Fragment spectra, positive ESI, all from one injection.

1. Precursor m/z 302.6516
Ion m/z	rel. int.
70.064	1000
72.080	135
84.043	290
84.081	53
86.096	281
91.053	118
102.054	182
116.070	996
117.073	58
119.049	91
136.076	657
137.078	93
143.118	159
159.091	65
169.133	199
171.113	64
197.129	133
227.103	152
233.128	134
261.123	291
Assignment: Small ions: 102.054 C4H8NO2+, 91.053 C7H7+, 86.096 C5H12N+, 84.081 C5H10N+, 84.043 C4H6NO+, 72.080 C4H10N+, 70.064 C4H8N+. Commonly read as 86.096 (leucine or isoleucine immonium), 84.043 (glutamate or glutamine fragment), 70.064 (proline immonium), though other structures fit. Formula: undetermined. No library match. Retention time: 4.1 min.

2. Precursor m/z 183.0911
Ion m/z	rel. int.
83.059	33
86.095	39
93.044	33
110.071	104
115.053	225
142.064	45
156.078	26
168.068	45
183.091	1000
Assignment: [M+H]+ of C12H10N2, probably Harman, Cc1nccc2c1[nH]c1ccccc12. Confidence 0.71. Retention time: 4.2 min.
Ranked candidates for C12H10N2 [M+H]+: 71% Harman, Cc1nccc2c1[nH]c1ccccc12; 29% none of these
Annotated peaks: 83.059 C4H7N2+; 93.044 C5H5N2+ loss of C7H6; 115.053 C9H7+ loss of C3H4N2; 142.064 C10H8N+ loss of C2H3N; 168.068 C11H8N2+•; 183.091 precursor

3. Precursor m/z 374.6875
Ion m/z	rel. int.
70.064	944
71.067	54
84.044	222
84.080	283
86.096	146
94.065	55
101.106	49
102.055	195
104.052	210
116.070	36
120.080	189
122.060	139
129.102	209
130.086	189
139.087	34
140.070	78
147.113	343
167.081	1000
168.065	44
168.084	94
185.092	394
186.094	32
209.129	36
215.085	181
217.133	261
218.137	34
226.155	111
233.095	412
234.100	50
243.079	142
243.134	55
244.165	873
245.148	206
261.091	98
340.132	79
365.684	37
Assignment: Small ions: 140.070 C7H10NO2+, 130.086 C6H12NO2+, 129.102 C6H13N2O+, 122.060 C7H8NO+, 120.080 C8H10N+, 102.055 C4H8NO2+, 94.065 C6H8N+, 86.096 C5H12N+, 84.080 C5H10N+, 84.044 C4H6NO+, 70.064 C4H8N+. Commonly read as 120.080 (phenylalanine immonium), 84.080 (lysine or pipecolate immonium), 84.044 (glutamate or glutamine fragment), though other structures fit. Formula: undetermined. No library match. Retention time: 4.3 min.

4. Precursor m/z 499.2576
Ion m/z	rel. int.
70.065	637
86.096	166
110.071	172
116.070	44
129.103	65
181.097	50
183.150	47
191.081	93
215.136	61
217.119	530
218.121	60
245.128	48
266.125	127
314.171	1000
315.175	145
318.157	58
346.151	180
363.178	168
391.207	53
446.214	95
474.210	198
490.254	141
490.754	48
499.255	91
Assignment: Small ions: 86.096 C5H12N+, 70.065 C4H8N+. Commonly read as 86.096 (leucine or isoleucine immonium), 70.065 (proline immonium), though other structures fit. Formula: undetermined. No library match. Retention time: 4.3 min.

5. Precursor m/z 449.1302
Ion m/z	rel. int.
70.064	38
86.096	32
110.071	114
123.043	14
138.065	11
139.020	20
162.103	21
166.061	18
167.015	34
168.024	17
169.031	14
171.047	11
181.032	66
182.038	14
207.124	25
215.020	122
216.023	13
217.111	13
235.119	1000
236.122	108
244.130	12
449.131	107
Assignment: Small ions: 110.071 C5H8N3+. Ranked ion formulas (unconfirmed): C20H25N4O4S2+ (93% of fragment height). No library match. Retention time: 4.4 min.

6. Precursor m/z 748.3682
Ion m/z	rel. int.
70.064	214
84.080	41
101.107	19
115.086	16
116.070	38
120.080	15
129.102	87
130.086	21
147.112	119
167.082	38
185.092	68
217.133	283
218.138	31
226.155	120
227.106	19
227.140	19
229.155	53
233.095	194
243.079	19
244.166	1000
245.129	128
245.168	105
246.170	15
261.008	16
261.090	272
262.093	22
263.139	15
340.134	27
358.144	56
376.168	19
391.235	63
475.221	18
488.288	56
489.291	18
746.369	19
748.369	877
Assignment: Likely CSCCC(NC(=O)C(N)CCC(=O)O)C(=O)N1CCCC1C(=O)NC(Cc1ccccc1)C(=O)N1CCCC1C(=O)NC(CCCCN)C(=O)O or a close isomer (C35H53N7O9S, [M+H]+). Class: Polypeptides. Confidence 0.77. Retention time: 4.4 min.
Ranked candidates for C35H53N7O9S [M+H]+: 77% CSCCC(NC(=O)C(N)CCC(=O)O)C(=O)N1CCCC1C(=O)NC(Cc1ccccc1)C(=O)N1CCCC1C(=O)NC(CCCCN)C(=O)O; 23% none of these
Annotated peaks: 70.064 C4H8N+; 84.080 C5H10N+; 129.102 C6H13N2O+; 147.112 C6H15N2O2+; 217.133 C13H17N2O+; 226.155 C11H20N3O2+; 245.129 C14H17N2O2+; 748.369 precursor

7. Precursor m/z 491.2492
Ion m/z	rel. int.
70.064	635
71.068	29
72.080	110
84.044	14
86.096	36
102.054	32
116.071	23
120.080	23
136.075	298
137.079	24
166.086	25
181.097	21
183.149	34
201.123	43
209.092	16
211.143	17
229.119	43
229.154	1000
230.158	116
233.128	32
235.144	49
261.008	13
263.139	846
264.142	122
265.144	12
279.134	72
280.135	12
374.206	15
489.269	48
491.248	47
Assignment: Tentatively CCC(C)C(NC(=O)C(N)CC(=O)O)C(=O)N1CCCC1C(=O)NC(Cc1ccccc1)C(=O)O or a related isomer (C24H34N4O7, [M+H]+). Confidence 0.52. Retention time: 4.5 min.
Ranked candidates for C24H34N4O7 [M+H]+: 10% CC(C)C(NC(=O)C(N)CCC(=O)O)C(=O)N1CCCC1C(=O)NC(Cc1ccccc1)C(=O)O (in silico); 5% CCC(C)C(NC(=O)C(N)CC(=O)O)C(=O)N1CCCC1C(=O)NC(Cc1ccccc1)C(=O)O; 4% CC(C)C(N)C(=O)NC(CCC(=O)O)C(=O)N1CCCC1C(=O)NC(Cc1ccccc1)C(=O)O (in silico); 81% none of these
Annotated peaks: 70.064 C4H8N+; 72.080 C4H10N+; 136.075 C8H10NO+; 201.123 C9H17N2O3+; 229.154 C11H21N2O3+; 235.144 C13H19N2O2+; 263.139 C14H19N2O3+; 279.134 C14H19N2O4+; 491.248 precursor

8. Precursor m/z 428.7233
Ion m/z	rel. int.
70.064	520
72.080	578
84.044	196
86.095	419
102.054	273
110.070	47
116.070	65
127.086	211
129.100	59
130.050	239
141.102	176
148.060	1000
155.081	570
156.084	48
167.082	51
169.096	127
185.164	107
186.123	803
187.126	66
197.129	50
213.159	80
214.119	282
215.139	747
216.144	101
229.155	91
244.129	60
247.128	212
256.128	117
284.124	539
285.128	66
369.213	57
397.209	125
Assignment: Small ions: 155.081 C7H11N2O2+, 141.102 C7H13N2O+, 130.050 C5H8NO3+, 116.070 C5H10NO2+, 102.054 C4H8NO2+, 86.095 C5H12N+, 84.044 C4H6NO+, 72.080 C4H10N+, 70.064 C4H8N+. Commonly read as 86.095 (leucine or isoleucine immonium), 84.044 (glutamate or glutamine fragment), 70.064 (proline immonium), though other structures fit. Formula: undetermined. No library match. Retention time: 4.6 min.

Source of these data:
Organism or sample type: Burkholderia cenocepacia
MS platform: impact II
Sample metadata: strain: J2315; extract: C18 SPE; method: positive mode, impact II; genotype: wild type; medium: M9 minimal medium
Data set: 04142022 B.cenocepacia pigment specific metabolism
